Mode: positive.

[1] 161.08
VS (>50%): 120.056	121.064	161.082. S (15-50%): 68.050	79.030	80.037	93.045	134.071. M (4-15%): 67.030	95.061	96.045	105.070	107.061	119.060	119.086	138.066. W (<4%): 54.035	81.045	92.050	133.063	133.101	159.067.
Small ions: 107.061 C6H7N2+, 96.045 C5H6NO+, 95.061 C5H7N2+, 93.045 C5H5N2+, 79.030 C4H3N2+, 68.050 C4H6N+, 67.030 C3H3N2+. Formula: undetermined. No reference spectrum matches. tR 9.8 min.

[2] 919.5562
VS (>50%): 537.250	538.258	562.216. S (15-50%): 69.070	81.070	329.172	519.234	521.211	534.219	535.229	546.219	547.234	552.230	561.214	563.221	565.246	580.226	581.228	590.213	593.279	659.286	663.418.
Small ions: 81.070 C6H9+, 69.070 C5H9+. Formula: undetermined. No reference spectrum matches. tR 9.9 min.

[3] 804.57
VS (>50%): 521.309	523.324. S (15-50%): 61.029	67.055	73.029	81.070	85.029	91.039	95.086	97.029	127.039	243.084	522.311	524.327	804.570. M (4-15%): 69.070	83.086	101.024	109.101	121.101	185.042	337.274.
Small ions: 127.039 C6H7O3+, 109.101 C8H13+, 101.024 C4H5O3+, 97.029 C5H5O2+, 95.086 C7H11+, 91.039 C3H7O3+, 85.029 C4H5O2+, 83.086 C6H11+, 81.070 C6H9+, 73.029 C3H5O2+, 69.070 C5H9+. Formula: undetermined. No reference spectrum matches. tR 9.8 min.

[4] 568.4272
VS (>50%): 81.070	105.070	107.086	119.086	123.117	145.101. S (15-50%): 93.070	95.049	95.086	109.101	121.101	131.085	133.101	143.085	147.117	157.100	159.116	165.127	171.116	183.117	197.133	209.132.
Small ions: 147.117 C11H15+, 145.101 C11H13+, 143.085 C11H11+, 131.085 C10H11+, 123.117 C9H15+, 119.086 C9H11+, 109.101 C8H13+, 107.086 C8H11+, 105.070 C8H9+, 95.086 C7H11+, 95.049 C6H7O+, 93.070 C7H9+, 81.070 C6H9+. Formula: undetermined. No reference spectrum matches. tR 10.0 min.

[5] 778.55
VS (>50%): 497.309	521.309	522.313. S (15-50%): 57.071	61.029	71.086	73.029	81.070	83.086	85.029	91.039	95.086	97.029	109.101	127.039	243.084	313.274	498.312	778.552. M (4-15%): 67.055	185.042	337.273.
Small ions: 127.039 C6H7O3+, 109.101 C8H13+, 97.029 C5H5O2+, 95.086 C7H11+, 91.039 C3H7O3+, 85.029 C4H5O2+, 83.086 C6H11+, 81.070 C6H9+, 73.029 C3H5O2+, 71.086 C5H11+. Formula: undetermined. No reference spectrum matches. tR 9.9 min.

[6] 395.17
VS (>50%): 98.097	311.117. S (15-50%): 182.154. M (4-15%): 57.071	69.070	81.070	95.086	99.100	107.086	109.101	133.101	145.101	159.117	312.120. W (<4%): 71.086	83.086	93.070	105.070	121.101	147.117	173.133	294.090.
Small ions: 159.117 C12H15+, 145.101 C11H13+, 98.097 C6H12N+, 95.086 C7H11+, 81.070 C6H9+, 57.071 C4H9+. Formula: undetermined. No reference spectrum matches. tR 9.8 min.

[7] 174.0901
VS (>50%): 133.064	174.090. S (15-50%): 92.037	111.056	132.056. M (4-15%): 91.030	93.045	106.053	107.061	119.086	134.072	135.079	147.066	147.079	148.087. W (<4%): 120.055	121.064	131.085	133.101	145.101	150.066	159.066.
Small ions: 147.066 C7H7N4+, 134.072 C7H8N3+, 132.056 C7H6N3+, 119.086 C9H11+, 107.061 C6H7N2+. Formula: undetermined. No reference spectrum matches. tR 9.9 min.

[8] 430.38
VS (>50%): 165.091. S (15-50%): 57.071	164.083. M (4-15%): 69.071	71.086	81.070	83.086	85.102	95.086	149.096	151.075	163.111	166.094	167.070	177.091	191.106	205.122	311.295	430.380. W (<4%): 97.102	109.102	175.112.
Small ions: 149.096 C10H13O+, 95.086 C7H11+, 85.102 C6H13+, 71.086 C5H11+, 69.071 C5H9+. Formula: undetermined. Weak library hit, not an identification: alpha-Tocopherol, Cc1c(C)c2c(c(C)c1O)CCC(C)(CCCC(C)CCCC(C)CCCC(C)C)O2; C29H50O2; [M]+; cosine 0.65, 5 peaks. tR 9.9 min.

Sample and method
Species: Euphorbiaceae
MS platform: Q-Exactive Plus
Preparation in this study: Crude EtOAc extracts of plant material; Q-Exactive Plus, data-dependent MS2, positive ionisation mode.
Setting: New Caledonia
Method: Q-Exactive Plus, ddMS2, positive mode
Material: plant crude extract
Extract: ethyl acetate
Data set: New Caledonian Euphorbiaceae part1
Accession: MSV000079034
